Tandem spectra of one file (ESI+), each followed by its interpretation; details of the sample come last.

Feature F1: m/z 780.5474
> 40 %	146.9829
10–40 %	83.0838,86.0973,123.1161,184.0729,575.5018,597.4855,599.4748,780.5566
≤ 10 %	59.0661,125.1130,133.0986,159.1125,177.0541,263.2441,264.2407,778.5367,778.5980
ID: Likely formula C42H80NO8P ([M+Na]+, ion C42H80NNaO8P+). (p = 0.89). RT 16.3 min.
Assigned peaks: 86.0973 = C5H12N+; 123.1161 = C9H15+; 146.9829 = C4H4O4P+; 177.0541 = C10H9O3+; 780.5566 = C42H80NNaO8P+ precursor

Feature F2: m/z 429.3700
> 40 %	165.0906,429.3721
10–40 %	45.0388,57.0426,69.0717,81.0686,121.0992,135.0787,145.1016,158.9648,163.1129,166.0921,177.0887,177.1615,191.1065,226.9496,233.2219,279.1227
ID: Ion formula C29H49O2+; adduct and structure open. RT 16.3 min.

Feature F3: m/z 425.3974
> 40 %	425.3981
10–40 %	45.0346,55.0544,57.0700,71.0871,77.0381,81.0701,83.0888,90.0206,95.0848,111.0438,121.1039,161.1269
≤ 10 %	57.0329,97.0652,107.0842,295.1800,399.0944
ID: Tentative composition C27H53O3+. RT 16.4 min.

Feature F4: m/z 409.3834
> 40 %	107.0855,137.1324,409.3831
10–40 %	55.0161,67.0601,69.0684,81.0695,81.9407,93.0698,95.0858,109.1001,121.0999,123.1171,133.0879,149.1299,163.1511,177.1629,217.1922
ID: Tentative composition C30H49+. A better scan would help confirm this. (p = 0.62). RT 16.4 min.
Assigned peaks: 81.0695 = C6H9+; 93.0698 = C7H9+; 95.0858 = C7H11+; 107.0855 = C8H11+; 109.1001 = C8H13+; 121.0999 = C9H13+; 123.1171 = C9H15+; 137.1324 = C10H17+; 177.1629 = C13H21+; 409.3831 = C30H49+ precursor

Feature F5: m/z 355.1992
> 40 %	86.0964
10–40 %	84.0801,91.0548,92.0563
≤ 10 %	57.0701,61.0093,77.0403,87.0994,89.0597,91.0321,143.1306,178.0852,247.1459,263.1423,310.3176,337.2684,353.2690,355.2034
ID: Tentative composition C21H27N2O3+. A better scan would help confirm this. (p = 0.79). RT 16.4 min.
Assigned peaks: 57.0701 = C4H9+; 84.0801 = C5H10N+; 86.0964 = C5H12N+; 91.0548 = C7H7+; 178.0852 = C10H12NO2+ (C11H15NO lost); 247.1459 = C19H19+ (C2H8N2O3 lost); 263.1423 = C19H19O+ (C2H8N2O2 lost); 355.2034 = C21H27N2O3+ precursor

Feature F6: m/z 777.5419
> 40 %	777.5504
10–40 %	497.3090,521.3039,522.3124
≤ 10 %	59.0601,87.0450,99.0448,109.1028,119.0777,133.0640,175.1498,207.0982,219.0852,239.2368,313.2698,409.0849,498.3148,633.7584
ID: Fragments with one fitting formula: 99.0448 C5H7O2+, 87.0450 C4H7O2+, 59.0601 C2H7N2+. RT 16.4 min.

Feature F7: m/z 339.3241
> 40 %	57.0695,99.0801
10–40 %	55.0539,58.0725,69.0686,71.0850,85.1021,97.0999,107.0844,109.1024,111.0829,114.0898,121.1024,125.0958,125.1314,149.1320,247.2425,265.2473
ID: Likely formula C22H42O2 ([M+H]+, ion C22H43O2+). (p = 0.84). RT 16.5 min.
Assigned peaks: 55.0539 = C4H7+; 57.0695 = C4H9+; 69.0686 = C5H9+; 71.0850 = C5H11+; 85.1021 = C6H13+; 97.0999 = C7H13+; 99.0801 = C6H11O+; 107.0844 = C8H11+; 125.0958 = C8H13O+; 125.1314 = C9H17+; 149.1320 = C11H17+ (C11H26O2 lost)

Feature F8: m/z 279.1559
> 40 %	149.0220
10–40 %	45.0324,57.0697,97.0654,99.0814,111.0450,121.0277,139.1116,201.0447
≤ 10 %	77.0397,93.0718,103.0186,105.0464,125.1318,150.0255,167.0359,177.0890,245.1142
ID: [M+H]+ of C16H22O4; a weak lead is Diisobutyl phthalate, CC(C)COC(=O)c1ccccc1C(=O)OCC(C)C or something close to it. (p = 0.64). RT 16.6 min.
Assigned peaks: 45.0324 = C2H5O+; 57.0697 = C4H9+; 97.0654 = C6H9O+ (C10H14O3 lost); 99.0814 = C6H11O+ (C10H12O3 lost); 111.0450 = C6H7O2+ (C10H16O2 lost); 121.0277 = C7H5O2+ (C9H18O2 lost); 125.1318 = C9H17+ (C7H6O4 lost); 139.1116 = C9H15O+ (C7H8O3 lost); 149.0220 = C8H5O3+ (C8H18O lost)
Structure candidates for C16H22O4 [M+H]+, most likely first: Dibutyl terephthalate, CCCCOC(=O)c1ccc(C(=O)OCCCC)cc1: 0.16; Diisobutyl phthalate, CC(C)COC(=O)c1ccccc1C(=O)OCC(C)C: 0.08; ditert-butyl benzene-1,4-dicarboxylate, CC(C)(C)OC(=O)c1ccc(C(=O)OC(C)(C)C)cc1: 0.07; bis(2-methylpropyl) benzene-1,4-dicarboxylate, CC(C)COC(=O)c1ccc(C(=O)OCC(C)C)cc1: 0.06; ditert-butyl benzene-1,3-dicarboxylate, CC(C)(C)OC(=O)c1cccc(C(=O)OC(C)(C)C)c1: 0.05; other: 0.58

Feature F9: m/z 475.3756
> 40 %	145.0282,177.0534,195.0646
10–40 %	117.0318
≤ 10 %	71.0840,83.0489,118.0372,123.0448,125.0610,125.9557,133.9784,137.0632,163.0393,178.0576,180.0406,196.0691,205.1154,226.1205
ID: [M+H]+ of C30H50O4; a weak lead is icosyl (E)-3-(4-hydroxy-3-methoxyphenyl)prop-2-enoate, CCCCCCCCCCCCCCCCCCCCOC(=O)C=Cc1ccc(O)c(OC)c1 or something close to it. (p = 0.62). RT 16.8 min.
Assigned peaks: 83.0489 = C5H7O+; 123.0448 = C7H7O2+; 145.0282 = C9H5O2+; 163.0393 = C9H7O3+; 177.0534 = C10H9O3+; 195.0646 = C10H11O4+
Structure candidates for C30H50O4 [M+H]+, most likely first: icosyl (E)-3-(4-hydroxy-3-methoxyphenyl)prop-2-enoate, CCCCCCCCCCCCCCCCCCCCOC(=O)C=Cc1ccc(O)c(OC)c1: 0.62; other: 0.38

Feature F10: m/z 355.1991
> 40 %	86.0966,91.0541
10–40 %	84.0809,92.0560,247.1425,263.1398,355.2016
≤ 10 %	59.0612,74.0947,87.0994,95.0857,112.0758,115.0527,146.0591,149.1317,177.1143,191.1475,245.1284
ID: Tentative composition C21H27N2O3+. A better scan would help confirm this. (p = 0.90). RT 16.8 min.
Assigned peaks: 59.0612 = C2H7N2+; 84.0809 = C5H10N+; 86.0966 = C5H12N+; 91.0541 = C7H7+; 95.0857 = C7H11+; 112.0758 = C6H10NO+; 146.0591 = C9H8NO+; 149.1317 = C11H17+; 245.1284 = C14H17N2O2+ (C7H10O lost); 247.1425 = C14H19N2O2+ (C7H8O lost); 263.1398 = C14H19N2O3+ (C7H8 lost); 355.2016 = C21H27N2O3+ precursor

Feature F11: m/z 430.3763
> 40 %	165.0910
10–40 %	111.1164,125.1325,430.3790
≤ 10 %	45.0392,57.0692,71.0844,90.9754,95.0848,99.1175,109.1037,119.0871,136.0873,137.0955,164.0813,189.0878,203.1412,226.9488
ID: Fragments with one fitting formula: 125.1325 C9H17+, 111.1164 C8H15+, 99.1175 C7H15+, 95.0848 C7H11+, 71.0844 C5H11+, 57.0692 C4H9+. RT 16.9 min.

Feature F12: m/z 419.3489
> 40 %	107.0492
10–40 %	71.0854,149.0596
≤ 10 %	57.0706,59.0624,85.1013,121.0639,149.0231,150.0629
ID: Likely formula C27H46O3 ([M+H]+, ion C27H47O3+). Likely class: Fatty Acyls. (p = 0.94). RT 16.9 min.
Assigned peaks: 57.0706 = C4H9+; 71.0854 = C5H11+; 85.1013 = C6H13+; 107.0492 = C7H7O+; 121.0639 = C8H9O+; 149.0596 = C9H9O2+
Structure candidates for C27H46O3 [M+H]+, most likely first: octadecyl 3-(4-hydroxyphenyl)propanoate, CCCCCCCCCCCCCCCCCCOC(=O)CCc1ccc(O)cc1: 0.29; other: 0.71

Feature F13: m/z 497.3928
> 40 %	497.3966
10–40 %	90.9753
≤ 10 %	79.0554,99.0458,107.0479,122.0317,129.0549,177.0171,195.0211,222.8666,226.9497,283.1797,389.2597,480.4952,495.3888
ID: Ion formula C31H54NaO3+; adduct and structure open. Another ion of the same compound would help confirm this. RT 16.9 min.

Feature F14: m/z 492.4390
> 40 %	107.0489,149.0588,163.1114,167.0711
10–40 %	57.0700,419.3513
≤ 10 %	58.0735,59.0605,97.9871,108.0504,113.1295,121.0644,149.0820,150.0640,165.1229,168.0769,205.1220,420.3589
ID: [M+NH4]+ of C31H54O3; a weak lead is octadecyl 3-(3-tert-butyl-4-hydroxyphenyl)propanoate, CCCCCCCCCCCCCCCCCCOC(=O)CCc1ccc(O)c(C(C)(C)C)c1 or something close to it. (p = 0.67). RT 17.0 min.
Assigned peaks: 57.0700 = C4H9+; 107.0489 = C7H7O+; 121.0644 = C8H9O+; 149.0588 = C9H9O2+; 163.1114 = C11H15O+; 167.0711 = C9H11O3+; 205.1220 = C13H17O2+; 419.3513 = C27H47O3+ (C4H11N lost)
Structure candidates for C31H54O3 [M+NH4]+, most likely first: octadecyl 3-(3-tert-butyl-4-hydroxyphenyl)propanoate, CCCCCCCCCCCCCCCCCCOC(=O)CCc1ccc(O)c(C(C)(C)C)c1: 0.67; tetradecyl 3-(3,5-ditert-butyl-4-hydroxyphenyl)propanoate, CCCCCCCCCCCCCCOC(=O)CCc1cc(C(C)(C)C)c(O)c(C(C)(C)C)c1: 0.04; other: 0.29

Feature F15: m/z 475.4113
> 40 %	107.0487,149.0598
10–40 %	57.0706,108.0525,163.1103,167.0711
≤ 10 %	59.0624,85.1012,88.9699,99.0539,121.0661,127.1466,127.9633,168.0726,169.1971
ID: [M+H]+ of C31H54O3; a weak lead is octadecyl 3-(3-tert-butyl-4-hydroxyphenyl)propanoate, CCCCCCCCCCCCCCCCCCOC(=O)CCc1ccc(O)c(C(C)(C)C)c1 or something close to it. (p = 0.52). RT 17.1 min.
Assigned peaks: 57.0706 = C4H9+; 85.1012 = C6H13+; 107.0487 = C7H7O+; 149.0598 = C9H9O2+; 163.1103 = C11H15O+; 167.0711 = C9H11O3+
Structure candidates for C31H54O3 [M+H]+, most likely first: octadecyl 3-(3-tert-butyl-4-hydroxyphenyl)propanoate, CCCCCCCCCCCCCCCCCCOC(=O)CCc1ccc(O)c(C(C)(C)C)c1: 0.40; tetradecyl 3-(3,5-ditert-butyl-4-hydroxyphenyl)propanoate, CCCCCCCCCCCCCCOC(=O)CCc1cc(C(C)(C)C)c(O)c(C(C)(C)C)c1: 0.04; other: 0.56

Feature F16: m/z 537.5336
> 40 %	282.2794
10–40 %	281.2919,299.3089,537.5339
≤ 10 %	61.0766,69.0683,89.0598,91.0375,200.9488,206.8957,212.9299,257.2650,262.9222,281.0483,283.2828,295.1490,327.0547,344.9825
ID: [M+H]+ of C34H68N2O2; a weak lead is N-[2-(hexadecanoylamino)ethyl]hexadecanamide, CCCCCCCCCCCCCCCC(=O)NCCNC(=O)CCCCCCCCCCCCCCC or something close to it. (p = 0.68). RT 17.2 min.
Assigned peaks: 61.0766 = C2H9N2+; 282.2794 = C18H36NO+; 537.5339 = C34H69N2O2+ precursor
Structure candidates for C34H68N2O2 [M+H]+, most likely first: N-[2-(hexadecanoylamino)ethyl]hexadecanamide, CCCCCCCCCCCCCCCC(=O)NCCNC(=O)CCCCCCCCCCCCCCC: 0.68; other: 0.32

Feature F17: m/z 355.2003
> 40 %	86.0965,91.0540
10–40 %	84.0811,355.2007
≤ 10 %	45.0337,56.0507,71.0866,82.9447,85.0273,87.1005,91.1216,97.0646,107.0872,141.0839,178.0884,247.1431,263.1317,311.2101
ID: Candidate ion formulas, none certain: C21H27N2O3+ 0.45. Fragments with one fitting formula: 91.0540 C7H7+, 86.0965 C5H12N+, 84.0811 C5H10N+, 45.0337 C2H5O+. RT 17.5 min.

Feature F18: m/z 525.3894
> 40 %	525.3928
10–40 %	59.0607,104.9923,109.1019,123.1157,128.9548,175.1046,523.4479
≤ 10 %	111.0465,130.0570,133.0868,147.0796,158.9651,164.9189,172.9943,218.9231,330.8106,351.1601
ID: Ion formula C32H54NaO4+; adduct and structure open. Another ion of the same compound would help confirm this. RT 17.6 min.

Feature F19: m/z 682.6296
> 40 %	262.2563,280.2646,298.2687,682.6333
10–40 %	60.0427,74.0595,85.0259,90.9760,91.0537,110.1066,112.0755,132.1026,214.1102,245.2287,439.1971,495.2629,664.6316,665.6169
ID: Tentative composition C42H84NO5+. Much of the strong signal is not assigned to this ion. RT 17.7 min.

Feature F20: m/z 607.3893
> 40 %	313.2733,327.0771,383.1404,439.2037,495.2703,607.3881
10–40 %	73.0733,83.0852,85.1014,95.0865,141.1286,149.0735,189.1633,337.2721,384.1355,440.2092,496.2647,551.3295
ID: Likely formula C38H55O4P ([M+H]+, ion C38H56O4P+). (p = 0.89). RT 17.7 min.
Assigned peaks: 83.0852 = C6H11+; 85.1014 = C6H13+; 95.0865 = C7H11+; 189.1633 = C14H21+; 327.0771 = C18H16O4P+; 383.1404 = C22H24O4P+; 439.2037 = C26H32O4P+ (C12H24 lost); 551.3295 = C34H48O4P+ (C4H8 lost); 607.3881 = C38H56O4P+ precursor
Structure candidates for C38H55O4P [M+H]+, most likely first: CC(C)(C)c1ccc(OP(=O)(Oc2ccc(C(C)(C)C)cc2C(C)(C)C)Oc2ccc(C(C)(C)C)cc2C(C)(C)C)cc1 (in silico): 0.12; (2-tert-butylphenyl) bis(2,4-ditert-butylphenyl) phosphate, CC(C)(C)c1ccc(OP(=O)(Oc2ccccc2C(C)(C)C)Oc2ccc(C(C)(C)C)cc2C(C)(C)C)c(C(C)(C)C)c1: 0.03; other: 0.85

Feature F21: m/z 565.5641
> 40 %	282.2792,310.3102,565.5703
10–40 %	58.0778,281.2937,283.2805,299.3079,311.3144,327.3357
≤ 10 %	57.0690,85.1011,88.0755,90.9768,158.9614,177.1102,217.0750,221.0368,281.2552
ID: [M+H]+ of C36H72N2O2; a weak lead is N-[2-(hexadecanoylamino)ethyl]octadecanamide, CCCCCCCCCCCCCCCCCC(=O)NCCNC(=O)CCCCCCCCCCCCCCC or something close to it. (p = 0.52). RT 17.9 min.
Assigned peaks: 57.0690 = C4H9+; 85.1011 = C6H13+; 88.0755 = C4H10NO+; 281.2937 = C18H37N2+; 282.2792 = C18H36NO+; 310.3102 = C20H40NO+; 327.3357 = C20H43N2O+; 565.5703 = C36H73N2O2+ precursor
Structure candidates for C36H72N2O2 [M+H]+, most likely first: N-[2-(hexadecanoylamino)ethyl]octadecanamide, CCCCCCCCCCCCCCCCCC(=O)NCCNC(=O)CCCCCCCCCCCCCCC: 0.39; other: 0.61

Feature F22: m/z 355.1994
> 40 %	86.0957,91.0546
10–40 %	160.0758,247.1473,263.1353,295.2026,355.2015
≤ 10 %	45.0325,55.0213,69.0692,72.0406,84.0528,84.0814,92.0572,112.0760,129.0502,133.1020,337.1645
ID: Candidate ion formulas, none certain: C21H27N2O3+ 0.57. The first would be C21H26N2O3 as [M+H]+. Under C21H27N2O3+: assigned ions: 247.1473 C19H19+, 160.0758 C10H10NO+, 133.1020 C10H13+, 112.0760 C6H10NO+, 91.0546 C7H7+, 86.0957 C5H12N+, 84.0814 C5H10N+, 69.0692 C5H9+, 45.0325 C2H5O+. RT 17.9 min.

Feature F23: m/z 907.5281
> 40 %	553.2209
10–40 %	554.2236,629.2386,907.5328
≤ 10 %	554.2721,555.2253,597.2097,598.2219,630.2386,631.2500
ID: Tentative composition C55H72N4NaO6+. (p = 0.51). RT 18.0 min.
Assigned peaks: 597.2097 = C34H30N4NaO5+; 907.5328 = C55H72N4NaO6+ precursor
Structure candidates for C55H72N4O6 [M+Na]+, most likely first: Pheophytin-b, C=Cc1c(C)c2cc3nc(c4c5[nH]c(cc6nc(cc1[nH]2)C(C=O)=C6CC)c(C)c5C(=O)C4C(=O)OC)C(CCC(=O)OCC=C(C)CCCC(C)CCCC(C)CCCC(C)C)C3C: 0.12; other: 0.88

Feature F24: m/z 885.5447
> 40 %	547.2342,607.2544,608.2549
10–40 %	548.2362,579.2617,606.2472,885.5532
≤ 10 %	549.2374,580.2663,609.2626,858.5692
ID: Likely formula C55H72N4O6 ([M+H]+, ion C55H73N4O6+). (p = 0.90). RT 18.0 min.
Assigned peaks: 547.2342 = C33H31N4O4+; 579.2617 = C34H35N4O5+; 606.2472 = C35H34N4O6+•; 607.2544 = C35H35N4O6+; 885.5532 = C55H73N4O6+ precursor
Structure candidates for C55H72N4O6 [M+H]+, most likely first: C=CC1=C(C)C2=NC1=CC1=NC(=C(CC)C1=CO)C=c1[nH]c3c(c1C)C(=O)C(C(=O)OC)C=3C1=NC(=C2)C(C)C1CCC(=O)OCC=C(C)CCCC(C)CCCC(C)CCCC(C)C: 0.30; C=CC1=C(C)C2=NC1=CC1=NC(=CC3=NC4=C(C5=NC(=C2)C(C)C5CCC(=O)OCC=C(C)CCCC(C)CCCC(C)CCCC(C)C)C(O)(C(=O)OC)C(=O)C4=C3C)C(CC)=C1C: 0.07; C=CC1=C2C=C3N=C(C=c4[nH]c5c(c4C)C(=O)C(C(=O)OC)C=5C4=NC(=CC(=N2)C1=CO)C(C)C4CCC(=O)OCC=C(C)CCCC(C)CCCC(C)CCCC(C)C)C(CC)=C3C: 0.04; other: 0.59

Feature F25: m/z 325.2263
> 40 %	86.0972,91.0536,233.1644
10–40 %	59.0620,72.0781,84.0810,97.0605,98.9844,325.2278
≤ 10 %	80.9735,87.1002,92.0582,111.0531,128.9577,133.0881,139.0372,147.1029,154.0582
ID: [M]+ of C21H29N2O, probably Denatonium, CC[N+](CC)(CC(=O)Nc1c(C)cccc1C)Cc1ccccc1. Likely class: Carboxylic acids and derivatives. (p = 0.86). RT 18.1 min.
Assigned peaks: 84.0810 = C5H10N+; 86.0972 = C5H12N+; 91.0536 = C7H7+ benzyl/tropylium; 233.1644 = C14H21N2O+ (C7H8 lost); 325.2278 = C21H29N2O+ precursor
Structure candidates for C21H29N2O [M]+, most likely first: Denatonium, CC[N+](CC)(CC(=O)Nc1c(C)cccc1C)Cc1ccccc1: 0.86; other: 0.14

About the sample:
Sample origin: Nepenthes x ventrata
Acquired on: Bruker Daltonics maXis series
Treatment: untreated (no prey)
Time: 0 h
Method: diluted 1:10 injection, positive mode
Material: leaf blade
Extract: non-polar (MTBE)
Data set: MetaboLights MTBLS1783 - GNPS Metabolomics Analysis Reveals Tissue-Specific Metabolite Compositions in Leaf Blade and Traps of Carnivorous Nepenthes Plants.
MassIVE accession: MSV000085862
